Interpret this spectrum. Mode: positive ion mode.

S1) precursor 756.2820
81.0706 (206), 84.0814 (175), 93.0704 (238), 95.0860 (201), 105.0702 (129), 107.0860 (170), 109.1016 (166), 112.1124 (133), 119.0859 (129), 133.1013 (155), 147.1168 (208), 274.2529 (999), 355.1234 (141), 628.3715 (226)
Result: By mass alone: 119.0859 C9H11+, 112.1124 C7H14N+, 109.1016 C8H13+, 107.0860 C8H11+, 105.0702 C8H9+, 95.0860 C7H11+, 93.0704 C7H9+, 84.0814 C5H10N+, 81.0706 C6H9+. Retention 8.2 min.

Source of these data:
Source given for the study: environmental samples
Instrument: Q Exactive
Preparation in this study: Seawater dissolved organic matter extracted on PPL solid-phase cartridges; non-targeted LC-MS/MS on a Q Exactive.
Extract: PPL solid-phase extraction
Material: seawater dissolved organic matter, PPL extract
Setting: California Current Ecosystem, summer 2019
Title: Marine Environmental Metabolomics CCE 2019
